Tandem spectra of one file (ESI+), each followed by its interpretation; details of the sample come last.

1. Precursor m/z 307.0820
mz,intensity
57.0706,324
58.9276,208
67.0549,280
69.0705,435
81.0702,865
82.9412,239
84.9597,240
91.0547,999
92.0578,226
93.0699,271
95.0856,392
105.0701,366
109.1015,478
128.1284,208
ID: Ion formula probably C16H11N4O3+. The call may need more than this one scan. tR 6.3 min.

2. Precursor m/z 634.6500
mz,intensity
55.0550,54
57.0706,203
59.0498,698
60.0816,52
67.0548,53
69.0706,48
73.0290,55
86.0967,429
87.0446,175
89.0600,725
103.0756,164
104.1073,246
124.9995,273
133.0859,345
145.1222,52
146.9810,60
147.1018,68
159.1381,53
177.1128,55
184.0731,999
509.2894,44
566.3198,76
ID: Low-mass fragments fit 104.1073 C5H14NO+, 89.0600 C4H9O2+, 87.0446 C4H7O2+, 86.0967 C5H12N+, 73.0290 C3H5O2+, 67.0548 C5H7+, 60.0816 C3H10N+, 59.0498 C3H7O+, 57.0706 C4H9+, 55.0550 C4H7+. No confident formula. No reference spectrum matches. tR 6.4 min.

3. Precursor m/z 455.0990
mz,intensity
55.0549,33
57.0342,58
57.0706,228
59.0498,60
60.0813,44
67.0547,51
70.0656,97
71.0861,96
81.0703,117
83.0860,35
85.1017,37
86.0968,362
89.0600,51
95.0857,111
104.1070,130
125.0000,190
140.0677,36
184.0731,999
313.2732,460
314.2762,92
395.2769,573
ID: Low-mass fragments fit 104.1070 C5H14NO+, 95.0857 C7H11+, 89.0600 C4H9O2+, 86.0968 C5H12N+, 81.0703 C6H9+, 71.0861 C5H11+, 70.0656 C4H8N+, 67.0547 C5H7+, 59.0498 C3H7O+, 57.0706 C4H9+, 57.0342 C3H5O+. No confident formula. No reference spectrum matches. tR 6.4 min.

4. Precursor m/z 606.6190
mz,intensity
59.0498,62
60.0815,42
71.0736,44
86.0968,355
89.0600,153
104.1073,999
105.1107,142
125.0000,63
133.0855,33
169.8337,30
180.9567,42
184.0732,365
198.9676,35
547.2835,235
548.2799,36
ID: Low-mass fragments fit 104.1073 C5H14NO+, 89.0600 C4H9O2+, 86.0968 C5H12N+, 59.0498 C3H7O+. No confident formula. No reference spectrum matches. tR 6.4 min.

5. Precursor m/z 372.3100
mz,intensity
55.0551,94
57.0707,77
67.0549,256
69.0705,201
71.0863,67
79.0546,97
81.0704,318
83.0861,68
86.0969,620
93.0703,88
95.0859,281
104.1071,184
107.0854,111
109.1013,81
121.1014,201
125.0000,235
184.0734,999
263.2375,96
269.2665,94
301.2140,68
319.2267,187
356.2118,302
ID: Low-mass fragments fit 121.1014 C9H13+, 109.1013 C8H13+, 104.1071 C5H14NO+, 95.0859 C7H11+, 93.0703 C7H9+, 86.0969 C5H12N+, 83.0861 C6H11+, 81.0704 C6H9+, 79.0546 C6H7+, 71.0863 C5H11+, 69.0705 C5H9+, 67.0549 C5H7+, 57.0707 C4H9+, 55.0551 C4H7+. No confident formula. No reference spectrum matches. tR 6.4 min.

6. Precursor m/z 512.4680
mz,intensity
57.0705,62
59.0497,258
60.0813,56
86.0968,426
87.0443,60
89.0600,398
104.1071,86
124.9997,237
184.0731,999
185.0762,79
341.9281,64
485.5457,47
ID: Low-mass fragments fit 104.1071 C5H14NO+, 89.0600 C4H9O2+, 87.0443 C4H7O2+, 86.0968 C5H12N+, 60.0813 C3H10N+, 59.0497 C3H7O+, 57.0705 C4H9+. No confident formula. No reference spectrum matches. tR 6.3 min.

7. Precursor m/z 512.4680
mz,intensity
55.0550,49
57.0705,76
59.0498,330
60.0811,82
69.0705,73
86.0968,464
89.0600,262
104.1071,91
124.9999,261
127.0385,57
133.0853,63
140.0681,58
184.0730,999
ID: Low-mass fragments fit 104.1071 C5H14NO+, 89.0600 C4H9O2+, 86.0968 C5H12N+, 69.0705 C5H9+, 60.0811 C3H10N+, 59.0498 C3H7O+, 57.0705 C4H9+. No confident formula. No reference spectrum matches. tR 6.4 min.

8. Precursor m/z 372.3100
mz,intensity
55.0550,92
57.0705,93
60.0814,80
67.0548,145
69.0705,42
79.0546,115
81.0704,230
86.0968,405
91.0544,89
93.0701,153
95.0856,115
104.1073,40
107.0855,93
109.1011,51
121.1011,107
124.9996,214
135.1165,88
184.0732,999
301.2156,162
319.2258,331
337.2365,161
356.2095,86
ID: Low-mass fragments fit 95.0856 C7H11+, 93.0701 C7H9+, 91.0544 C7H7+, 86.0968 C5H12N+, 81.0704 C6H9+, 79.0546 C6H7+, 67.0548 C5H7+, 60.0814 C3H10N+, 57.0705 C4H9+, 55.0550 C4H7+. No confident formula. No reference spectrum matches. tR 6.3 min.

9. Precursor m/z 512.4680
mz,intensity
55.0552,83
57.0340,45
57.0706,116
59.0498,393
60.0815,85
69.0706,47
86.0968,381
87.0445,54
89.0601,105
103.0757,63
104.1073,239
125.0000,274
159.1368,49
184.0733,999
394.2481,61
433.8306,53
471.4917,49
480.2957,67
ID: Low-mass fragments fit 104.1073 C5H14NO+, 89.0601 C4H9O2+, 87.0445 C4H7O2+, 86.0968 C5H12N+, 60.0815 C3H10N+, 59.0498 C3H7O+, 57.0706 C4H9+, 55.0552 C4H7+. No confident formula. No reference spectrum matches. tR 6.4 min.

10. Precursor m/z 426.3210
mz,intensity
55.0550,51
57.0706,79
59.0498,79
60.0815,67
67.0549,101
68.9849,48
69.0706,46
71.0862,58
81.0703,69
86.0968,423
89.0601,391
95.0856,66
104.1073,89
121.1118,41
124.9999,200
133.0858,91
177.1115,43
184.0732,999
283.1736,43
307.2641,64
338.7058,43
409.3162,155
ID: Low-mass fragments fit 104.1073 C5H14NO+, 95.0856 C7H11+, 89.0601 C4H9O2+, 86.0968 C5H12N+, 81.0703 C6H9+, 71.0862 C5H11+, 67.0549 C5H7+, 60.0815 C3H10N+, 59.0498 C3H7O+, 57.0706 C4H9+, 55.0550 C4H7+. No confident formula. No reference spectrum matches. tR 6.4 min.

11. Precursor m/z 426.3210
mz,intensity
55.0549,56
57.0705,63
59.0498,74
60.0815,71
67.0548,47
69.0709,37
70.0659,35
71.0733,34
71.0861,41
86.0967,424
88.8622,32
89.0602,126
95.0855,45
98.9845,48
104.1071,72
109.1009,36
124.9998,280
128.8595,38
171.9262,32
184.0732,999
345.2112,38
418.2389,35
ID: Low-mass fragments fit 104.1071 C5H14NO+, 89.0602 C4H9O2+, 86.0967 C5H12N+, 60.0815 C3H10N+, 59.0498 C3H7O+, 57.0705 C4H9+, 55.0549 C4H7+. No confident formula. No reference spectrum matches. tR 6.4 min.

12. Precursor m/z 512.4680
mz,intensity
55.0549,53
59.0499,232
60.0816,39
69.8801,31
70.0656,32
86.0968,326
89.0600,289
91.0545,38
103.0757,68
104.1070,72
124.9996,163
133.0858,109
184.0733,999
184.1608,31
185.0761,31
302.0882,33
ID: Low-mass fragments fit 104.1070 C5H14NO+, 89.0600 C4H9O2+, 86.0968 C5H12N+, 59.0499 C3H7O+, 55.0549 C4H7+. No confident formula. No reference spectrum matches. tR 6.4 min.

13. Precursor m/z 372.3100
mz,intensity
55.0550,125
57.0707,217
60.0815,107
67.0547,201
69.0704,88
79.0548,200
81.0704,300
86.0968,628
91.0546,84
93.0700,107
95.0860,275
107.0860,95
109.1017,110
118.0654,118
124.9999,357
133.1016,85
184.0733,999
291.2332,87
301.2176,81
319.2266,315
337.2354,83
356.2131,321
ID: Low-mass fragments fit 133.1016 C10H13+, 118.0654 C8H8N+, 109.1017 C8H13+, 107.0860 C8H11+, 95.0860 C7H11+, 93.0700 C7H9+, 91.0546 C7H7+, 86.0968 C5H12N+, 81.0704 C6H9+, 79.0548 C6H7+, 69.0704 C5H9+, 67.0547 C5H7+, 60.0815 C3H10N+, 57.0707 C4H9+, 55.0550 C4H7+. No confident formula. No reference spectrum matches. tR 6.4 min.

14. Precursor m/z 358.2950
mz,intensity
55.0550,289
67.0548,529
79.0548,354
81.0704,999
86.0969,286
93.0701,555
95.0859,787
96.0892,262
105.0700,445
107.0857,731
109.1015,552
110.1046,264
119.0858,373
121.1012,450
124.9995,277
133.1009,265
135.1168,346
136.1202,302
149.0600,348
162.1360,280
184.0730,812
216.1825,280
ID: Low-mass fragments fit 119.0858 C9H11+, 109.1015 C8H13+, 107.0857 C8H11+, 105.0700 C8H9+, 95.0859 C7H11+, 93.0701 C7H9+, 86.0969 C5H12N+, 81.0704 C6H9+, 79.0548 C6H7+, 67.0548 C5H7+, 55.0550 C4H7+. No confident formula. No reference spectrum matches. tR 6.4 min.

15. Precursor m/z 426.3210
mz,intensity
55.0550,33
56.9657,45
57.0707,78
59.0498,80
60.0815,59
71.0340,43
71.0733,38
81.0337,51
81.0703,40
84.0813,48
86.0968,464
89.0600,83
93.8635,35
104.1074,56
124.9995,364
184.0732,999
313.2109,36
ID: Low-mass fragments fit 104.1074 C5H14NO+, 89.0600 C4H9O2+, 86.0968 C5H12N+, 60.0815 C3H10N+, 59.0498 C3H7O+, 57.0707 C4H9+. No confident formula. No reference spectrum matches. tR 6.4 min.

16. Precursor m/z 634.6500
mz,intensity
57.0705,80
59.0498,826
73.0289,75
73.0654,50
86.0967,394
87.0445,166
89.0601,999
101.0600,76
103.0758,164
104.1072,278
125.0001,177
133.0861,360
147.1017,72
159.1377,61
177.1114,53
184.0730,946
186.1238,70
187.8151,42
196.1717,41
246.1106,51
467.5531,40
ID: Low-mass fragments fit 104.1072 C5H14NO+, 89.0601 C4H9O2+, 87.0445 C4H7O2+, 86.0967 C5H12N+, 73.0289 C3H5O2+, 59.0498 C3H7O+, 57.0705 C4H9+. No confident formula. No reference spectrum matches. tR 6.4 min.

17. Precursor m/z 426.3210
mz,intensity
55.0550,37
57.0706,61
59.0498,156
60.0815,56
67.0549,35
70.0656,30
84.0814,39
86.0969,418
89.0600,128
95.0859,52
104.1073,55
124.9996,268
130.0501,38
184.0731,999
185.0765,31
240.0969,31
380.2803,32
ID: Low-mass fragments fit 104.1073 C5H14NO+, 95.0859 C7H11+, 89.0600 C4H9O2+, 86.0969 C5H12N+, 60.0815 C3H10N+, 59.0498 C3H7O+, 57.0706 C4H9+. No confident formula. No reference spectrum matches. tR 6.3 min.

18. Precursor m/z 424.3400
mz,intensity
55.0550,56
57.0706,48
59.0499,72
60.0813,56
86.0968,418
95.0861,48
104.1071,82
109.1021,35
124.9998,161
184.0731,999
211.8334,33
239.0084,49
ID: Low-mass fragments fit 104.1071 C5H14NO+, 86.0968 C5H12N+, 60.0813 C3H10N+, 59.0499 C3H7O+, 55.0550 C4H7+. No confident formula. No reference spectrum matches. tR 6.4 min.

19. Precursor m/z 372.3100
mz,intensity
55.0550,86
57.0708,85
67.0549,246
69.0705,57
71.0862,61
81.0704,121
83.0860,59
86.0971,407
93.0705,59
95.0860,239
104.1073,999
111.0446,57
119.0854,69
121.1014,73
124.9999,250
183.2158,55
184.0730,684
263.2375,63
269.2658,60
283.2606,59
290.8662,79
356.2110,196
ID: Low-mass fragments fit 121.1014 C9H13+, 104.1073 C5H14NO+, 95.0860 C7H11+, 93.0705 C7H9+, 86.0971 C5H12N+, 83.0860 C6H11+, 81.0704 C6H9+, 71.0862 C5H11+, 69.0705 C5H9+, 67.0549 C5H7+, 57.0708 C4H9+, 55.0550 C4H7+. No confident formula. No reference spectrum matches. tR 6.4 min.

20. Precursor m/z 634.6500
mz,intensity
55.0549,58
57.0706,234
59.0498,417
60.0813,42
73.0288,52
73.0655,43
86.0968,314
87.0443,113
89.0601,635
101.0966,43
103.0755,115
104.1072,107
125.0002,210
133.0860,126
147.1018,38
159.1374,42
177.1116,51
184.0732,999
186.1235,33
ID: Low-mass fragments fit 104.1072 C5H14NO+, 89.0601 C4H9O2+, 87.0443 C4H7O2+, 86.0968 C5H12N+, 73.0288 C3H5O2+, 59.0498 C3H7O+, 57.0706 C4H9+, 55.0549 C4H7+. No confident formula. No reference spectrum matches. tR 6.3 min.

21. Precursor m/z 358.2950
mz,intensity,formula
55.0550,273,C4H7+
67.0548,650,C5H7+
69.0705,275,C5H9+
79.0547,424,C6H7+
81.0703,999,C6H9+
82.0737,308,
93.0702,657,C7H9+
95.0858,776,C7H11+
105.0336,349,C7H5O+
105.0701,434,C8H9+
107.0858,600,C8H11+
109.1011,439,C8H13+
119.0856,436,C9H11+
121.1013,459,C9H13+
123.0805,432,C8H11O+
133.1010,293,C10H13+
135.1165,347,C10H15+
147.1171,259,C11H15+
149.0596,936,C9H9O2+
161.1319,260,C12H17+ loss of C8H23NO4
176.0710,285,
204.1018,767,
ID: Composition C20H40NO4+; not identified further. A better scan would help confirm this. tR 6.4 min.

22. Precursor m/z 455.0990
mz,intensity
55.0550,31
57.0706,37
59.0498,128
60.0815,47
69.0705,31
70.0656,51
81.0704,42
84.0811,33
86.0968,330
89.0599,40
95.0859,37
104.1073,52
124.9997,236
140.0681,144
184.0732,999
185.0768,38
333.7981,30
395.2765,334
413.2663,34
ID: Low-mass fragments fit 104.1073 C5H14NO+, 86.0968 C5H12N+, 70.0656 C4H8N+, 59.0498 C3H7O+. No confident formula. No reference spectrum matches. tR 6.3 min.

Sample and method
Acquired on: Q Exactive
Run type: blank
Method: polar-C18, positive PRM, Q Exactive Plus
Title: Massive UTEP BB Pos PRM 04192019
Accession: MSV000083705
